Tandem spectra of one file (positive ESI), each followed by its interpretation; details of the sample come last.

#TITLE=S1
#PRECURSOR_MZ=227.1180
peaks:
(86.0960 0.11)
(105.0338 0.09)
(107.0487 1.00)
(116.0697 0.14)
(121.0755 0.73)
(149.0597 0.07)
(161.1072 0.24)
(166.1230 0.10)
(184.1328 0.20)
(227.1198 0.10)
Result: Tentative formulas, best first: C14H15N2O+ 0.57. The first would be C14H14N2O as [M+H]+. Under C14H15N2O+: fragment formulas: 161.1072 C10H13N2+, 121.0755 C7H9N2+, 107.0487 C7H7O+, 105.0338 C7H5O+. Retention time: 0.9 min.

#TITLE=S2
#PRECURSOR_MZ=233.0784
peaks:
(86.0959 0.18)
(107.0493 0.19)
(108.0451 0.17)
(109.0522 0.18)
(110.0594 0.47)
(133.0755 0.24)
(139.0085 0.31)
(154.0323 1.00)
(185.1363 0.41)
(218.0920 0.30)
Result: Low-mass fragments fit 86.0959 C5H12N+. Commonly read as 86.0959 (leucine or isoleucine immonium), though other structures fit. Retention time: 0.9 min.

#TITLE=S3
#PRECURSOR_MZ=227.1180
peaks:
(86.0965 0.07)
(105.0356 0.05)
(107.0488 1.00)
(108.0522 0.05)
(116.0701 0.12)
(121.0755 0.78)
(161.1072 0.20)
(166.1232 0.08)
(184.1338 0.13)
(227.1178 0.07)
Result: Tentative formulas, best first: C14H15N2O+ 0.47. Low-mass fragments fit 86.0965 C5H12N+. Retention time: 0.9 min.

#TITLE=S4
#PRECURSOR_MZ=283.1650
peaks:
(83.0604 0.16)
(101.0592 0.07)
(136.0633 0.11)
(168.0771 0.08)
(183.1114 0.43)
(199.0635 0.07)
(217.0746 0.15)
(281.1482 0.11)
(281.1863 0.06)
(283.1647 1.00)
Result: Tentative composition C14H23N2O4+. This ion alone may not settle the call. Confidence 0.60. Retention time: 1.0 min.
Annotated peaks: m/z 83.0604 C4H7N2+; m/z 101.0592 C5H9O2+; m/z 183.1114 C9H15N2O2+; m/z 283.1647 C14H23N2O4+ precursor

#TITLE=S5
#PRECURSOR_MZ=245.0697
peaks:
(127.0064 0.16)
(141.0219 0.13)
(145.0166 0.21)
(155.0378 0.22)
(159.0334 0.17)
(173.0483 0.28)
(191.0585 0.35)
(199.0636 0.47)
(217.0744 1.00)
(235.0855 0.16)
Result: Reads as metal adduct ion. This scan alone may not settle the call. Confidence 0.83. Retention time: 1.0 min.

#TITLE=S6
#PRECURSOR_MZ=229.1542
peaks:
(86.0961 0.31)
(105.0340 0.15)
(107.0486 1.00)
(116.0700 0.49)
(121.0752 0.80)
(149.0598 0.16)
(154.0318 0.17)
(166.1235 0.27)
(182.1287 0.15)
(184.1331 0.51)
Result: C11H21N2O3+; most likely C11H20N2O3 as [M+H]+. No structure assigned. Class: Carboxylic acids and derivatives. This scan alone may not settle the call. Confidence 0.81. Retention time: 1.0 min.
Annotated peaks: m/z 86.0961 C5H12N+; m/z 105.0340 C7H5O+; m/z 107.0486 C7H7O+; m/z 116.0700 C5H10NO2+; m/z 121.0752 C7H9N2+; m/z 166.1235 C10H16NO+ (loss of CH5NO2); m/z 184.1331 C10H18NO2+ (loss of CH3NO)

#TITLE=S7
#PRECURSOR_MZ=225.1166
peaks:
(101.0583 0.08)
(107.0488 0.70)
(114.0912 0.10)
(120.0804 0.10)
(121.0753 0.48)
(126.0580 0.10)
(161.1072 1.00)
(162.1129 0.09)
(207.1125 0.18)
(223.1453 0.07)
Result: Tentative formulas, best first: C10H17N4S+ 0.08. Retention time: 1.0 min.

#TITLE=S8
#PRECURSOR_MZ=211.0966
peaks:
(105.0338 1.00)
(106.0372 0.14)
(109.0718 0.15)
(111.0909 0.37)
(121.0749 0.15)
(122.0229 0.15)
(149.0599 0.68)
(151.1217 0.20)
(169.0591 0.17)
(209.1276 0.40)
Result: Tentative composition C11H15O4+. Retention time: 1.1 min.

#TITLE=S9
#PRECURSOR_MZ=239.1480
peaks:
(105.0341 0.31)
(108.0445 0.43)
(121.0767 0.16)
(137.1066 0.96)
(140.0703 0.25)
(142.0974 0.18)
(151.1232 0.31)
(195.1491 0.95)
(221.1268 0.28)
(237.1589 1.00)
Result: Tentative composition C10H23O6+. The call may need more than this one scan. Some main peaks are unassigned, so the spectrum may be mixed. Retention time: 1.1 min.

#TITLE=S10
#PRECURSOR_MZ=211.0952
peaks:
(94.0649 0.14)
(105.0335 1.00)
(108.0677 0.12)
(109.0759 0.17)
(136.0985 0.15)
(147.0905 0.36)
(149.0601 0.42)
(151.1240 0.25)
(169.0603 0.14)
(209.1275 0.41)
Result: Ion formula C11H15O4+; adduct and structure open. This scan alone may not settle the call. Some main peaks are unassigned, so the spectrum may be mixed. Retention time: 1.2 min.

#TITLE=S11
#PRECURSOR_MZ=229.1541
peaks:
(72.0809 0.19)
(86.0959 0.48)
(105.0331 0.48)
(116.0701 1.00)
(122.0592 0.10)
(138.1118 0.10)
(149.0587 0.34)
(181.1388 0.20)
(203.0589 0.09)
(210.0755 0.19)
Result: C11H21N2O3+; most likely C11H20N2O3 as [M+H]+. No structure assigned. Class: Carboxylic acids and derivatives. Confidence 0.79. Retention time: 1.2 min.
Chance of each structure for C11H20N2O3 [M+H]+: H-Ile-Pro-OH, CCC(C)C(N)C(=O)N1CCCC1C(=O)O, p=7%; Leucylproline, CC(C)CC(N)C(=O)N1CCCC1C(=O)O, p=4%; none of these, p=89%
Annotated peaks: m/z 72.0809 C4H10N+; m/z 86.0959 C5H12N+; m/z 105.0331 C7H5O+; m/z 116.0701 C5H10NO2+; m/z 122.0592 C7H8NO+

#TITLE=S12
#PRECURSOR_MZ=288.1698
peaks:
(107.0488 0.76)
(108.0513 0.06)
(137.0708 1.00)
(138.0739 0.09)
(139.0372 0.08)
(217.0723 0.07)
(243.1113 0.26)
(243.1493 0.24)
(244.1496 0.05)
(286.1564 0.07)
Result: Tentative composition C16H22N3O2+. Confidence 0.51. Retention time: 1.2 min.
Annotated peaks: m/z 107.0488 C7H7O+; m/z 137.0708 C7H9N2O+; m/z 243.1113 C14H15N2O2+ (loss of C2H7N); m/z 243.1493 C15H19N2O+ (loss of CH3NO)

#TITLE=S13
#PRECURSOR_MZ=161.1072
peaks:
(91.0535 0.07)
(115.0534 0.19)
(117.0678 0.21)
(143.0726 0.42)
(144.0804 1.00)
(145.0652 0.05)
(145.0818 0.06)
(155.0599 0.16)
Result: [M+H]+ of C10H12N2, probably Tryptamine, NCCc1c[nH]c2ccccc12. Class: Indoles and derivatives. Confidence 0.83. Retention time: 1.2 min.
Chance of each structure for C10H12N2 [M+H]+: Tryptamine, NCCc1c[nH]c2ccccc12, p=83%; none of these, p=17%
Annotated peaks: m/z 91.0535 C7H7+ (loss of C3H6N2); m/z 115.0534 C9H7+ (loss of CH6N2); m/z 144.0804 C10H10N+ (loss of NH3)

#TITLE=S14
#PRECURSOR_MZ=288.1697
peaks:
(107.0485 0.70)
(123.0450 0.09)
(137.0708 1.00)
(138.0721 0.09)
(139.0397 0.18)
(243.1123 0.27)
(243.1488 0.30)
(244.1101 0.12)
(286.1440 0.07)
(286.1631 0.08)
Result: Tentative composition C16H22N3O2+. Confidence 0.51. Retention time: 1.3 min.
Annotated peaks: m/z 107.0485 C7H7O+; m/z 123.0450 C7H7O2+; m/z 137.0708 C7H9N2O+; m/z 243.1123 C14H15N2O2+ (loss of C2H7N); m/z 243.1488 C15H19N2O+ (loss of CH3NO); m/z 244.1101 C13H14N3O2+ (loss of C3H8)

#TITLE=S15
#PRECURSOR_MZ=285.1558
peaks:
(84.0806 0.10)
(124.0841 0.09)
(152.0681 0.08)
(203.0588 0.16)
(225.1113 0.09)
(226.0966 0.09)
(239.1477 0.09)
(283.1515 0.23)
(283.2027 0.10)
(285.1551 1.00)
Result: Precursor loses CH2O2 to 239.1477. Low-mass fragments fit 84.0806 C5H10N+. Commonly read as 84.0806 (lysine or pipecolate immonium), though other structures fit. Retention time: 1.3 min.

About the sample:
Organism or sample type: Homo sapiens
Instrument: impact
Method: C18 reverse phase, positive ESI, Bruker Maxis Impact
Extract: methanol-water (1:1)
Material: feces
Clinical group: type 1 diabetes
Project: SEED Grants - - Fecal
Keywords: GNPS, SEED Grants, Metabolomics, Fecal
MassIVE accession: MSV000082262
